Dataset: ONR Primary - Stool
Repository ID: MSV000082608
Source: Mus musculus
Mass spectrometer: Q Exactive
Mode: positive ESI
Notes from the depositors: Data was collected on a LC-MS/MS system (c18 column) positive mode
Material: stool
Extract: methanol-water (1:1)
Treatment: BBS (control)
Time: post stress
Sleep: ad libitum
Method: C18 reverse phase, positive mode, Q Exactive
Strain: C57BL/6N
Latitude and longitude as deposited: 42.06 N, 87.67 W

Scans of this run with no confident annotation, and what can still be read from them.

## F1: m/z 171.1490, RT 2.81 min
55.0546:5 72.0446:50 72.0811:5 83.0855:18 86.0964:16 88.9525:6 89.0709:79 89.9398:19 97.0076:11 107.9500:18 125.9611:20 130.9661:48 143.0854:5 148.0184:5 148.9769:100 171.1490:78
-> Fragments: 89.0709 C3H9N2O+, 83.0855 C6H11+, 72.0446 C3H6NO+. Ion formula probably C9H19N2O+.

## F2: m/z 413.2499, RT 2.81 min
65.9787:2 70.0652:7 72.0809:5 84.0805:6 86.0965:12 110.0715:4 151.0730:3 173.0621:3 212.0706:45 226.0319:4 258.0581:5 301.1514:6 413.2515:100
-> By mass alone: 86.0965 C5H12N+, 84.0805 C5H10N+, 72.0809 C4H10N+, 70.0652 C4H8N+. No formula scored well. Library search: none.

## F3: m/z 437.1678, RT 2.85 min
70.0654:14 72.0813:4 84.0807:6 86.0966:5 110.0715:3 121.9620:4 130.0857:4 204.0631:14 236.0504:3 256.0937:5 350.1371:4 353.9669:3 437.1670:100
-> Ion formula probably C22H26N2NaO6+. A better scan would help confirm this. Confidence 0.69.

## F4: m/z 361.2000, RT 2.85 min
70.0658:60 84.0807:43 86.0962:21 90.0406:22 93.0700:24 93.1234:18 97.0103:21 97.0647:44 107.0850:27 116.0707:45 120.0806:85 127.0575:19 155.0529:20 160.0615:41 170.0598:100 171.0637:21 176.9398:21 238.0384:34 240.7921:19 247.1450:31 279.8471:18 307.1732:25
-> By mass alone: 160.0615 C7H6N5+, 120.0806 C8H10N+, 116.0707 C5H10NO2+, 107.0850 C8H11+, 97.0647 C6H9O+, 93.0700 C7H9+, 84.0807 C5H10N+, 70.0658 C4H8N+. No formula scored well. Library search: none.

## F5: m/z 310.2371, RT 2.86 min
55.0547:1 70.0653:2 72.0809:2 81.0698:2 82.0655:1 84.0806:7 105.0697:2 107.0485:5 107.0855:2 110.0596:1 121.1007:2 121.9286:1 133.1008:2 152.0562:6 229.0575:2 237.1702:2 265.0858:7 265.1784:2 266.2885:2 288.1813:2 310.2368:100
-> Neutral losses: C2H7N to 265.1784. The ion is C18H32NO3+. A better scan would help confirm this. Confidence 0.93.

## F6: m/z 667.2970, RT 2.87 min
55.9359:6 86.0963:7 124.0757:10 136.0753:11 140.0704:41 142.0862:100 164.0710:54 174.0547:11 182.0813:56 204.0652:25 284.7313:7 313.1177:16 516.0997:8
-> By mass alone: 142.0862 C7H12NO2+, 140.0704 C7H10NO2+, 124.0757 C7H10NO+, 86.0963 C5H12N+. No formula scored well. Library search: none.

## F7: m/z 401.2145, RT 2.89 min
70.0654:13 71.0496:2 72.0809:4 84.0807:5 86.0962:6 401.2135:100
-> By mass alone: 86.0962 C5H12N+, 84.0807 C5H10N+, 72.0809 C4H10N+, 71.0496 C4H7O+, 70.0654 C4H8N+. No formula scored well. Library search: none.

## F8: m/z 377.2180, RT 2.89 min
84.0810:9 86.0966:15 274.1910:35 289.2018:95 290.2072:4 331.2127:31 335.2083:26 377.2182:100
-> Neutral losses: C2H2O to 335.2083, CH2O2 to 331.2127. Ion formula probably C19H29N4O4+. This ion alone may not settle the call. Confidence 0.54.

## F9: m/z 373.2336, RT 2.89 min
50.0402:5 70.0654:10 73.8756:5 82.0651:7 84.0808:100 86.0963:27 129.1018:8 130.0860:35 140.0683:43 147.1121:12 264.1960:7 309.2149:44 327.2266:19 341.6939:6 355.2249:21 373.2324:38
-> Main product ions: 130.0860 C6H12NO2+, 84.0808 C5H10N+. Likely formula C18H32N2O6 ([M+H]+, ion C18H33N2O6+). Class: Carboxylic acids and derivatives. Confidence 0.74.

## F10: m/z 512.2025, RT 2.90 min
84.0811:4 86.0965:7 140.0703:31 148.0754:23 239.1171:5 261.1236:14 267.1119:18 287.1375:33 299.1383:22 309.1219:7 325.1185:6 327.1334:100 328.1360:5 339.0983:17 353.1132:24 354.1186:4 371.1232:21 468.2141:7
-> Peaks explained: 353.1132 C19H17N2O5+, 327.1334 C18H19N2O4+, 148.0754 C9H10NO+, 140.0703 C7H10NO2+. Ion formula probably C26H30N3O8+. Confidence 0.75.

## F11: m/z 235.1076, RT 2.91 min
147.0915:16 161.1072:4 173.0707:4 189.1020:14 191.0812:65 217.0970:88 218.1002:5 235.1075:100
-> Neutral losses: H2O to 217.0970, CH2O2 to 189.1020. [M+H]+ of C12H14N2O3; best candidate, uncertain: 4-(2-hydroxyethyl)-6,7-dimethyl-1H-quinoxaline-2,3-dione, Cc1cc2[nH]c(=O)c(=O)n(CCO)c2cc1C. Confidence 0.56.
Candidates for C12H14N2O3 [M+H]+, with the chance of each: 0.56 4-(2-hydroxyethyl)-6,7-dimethyl-1H-quinoxaline-2,3-dione, Cc1cc2[nH]c(=O)c(=O)n(CCO)c2cc1C; 0.44 none of these

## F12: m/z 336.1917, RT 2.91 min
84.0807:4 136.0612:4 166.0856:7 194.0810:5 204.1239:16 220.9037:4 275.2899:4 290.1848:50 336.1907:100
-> Ion formula probably C17H26N3O4+. A better scan would help confirm this.

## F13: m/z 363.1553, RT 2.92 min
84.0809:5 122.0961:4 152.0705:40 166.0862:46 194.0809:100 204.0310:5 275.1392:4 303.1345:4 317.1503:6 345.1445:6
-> Assigned ions: 194.0809 C10H12NO3+, 166.0862 C9H12NO2+. Ion formula probably C18H23N2O6+. Confidence 0.50.

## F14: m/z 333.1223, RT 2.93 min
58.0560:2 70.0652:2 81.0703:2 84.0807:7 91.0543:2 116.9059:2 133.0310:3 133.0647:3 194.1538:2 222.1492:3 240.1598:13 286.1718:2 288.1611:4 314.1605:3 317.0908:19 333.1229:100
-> Ion formula probably C20H17N2O3+. A better scan would help confirm this.

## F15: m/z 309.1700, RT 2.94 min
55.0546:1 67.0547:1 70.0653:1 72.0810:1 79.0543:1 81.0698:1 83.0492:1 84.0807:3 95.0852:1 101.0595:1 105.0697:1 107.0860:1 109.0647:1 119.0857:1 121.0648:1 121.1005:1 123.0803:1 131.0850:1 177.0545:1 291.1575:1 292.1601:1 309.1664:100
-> By mass alone: 123.0803 C8H11O+, 121.1005 C9H13+, 101.0595 C5H9O2+, 95.0852 C7H11+, 84.0807 C5H10N+, 81.0698 C6H9+, 79.0543 C6H7+, 70.0653 C4H8N+. No formula scored well. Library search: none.
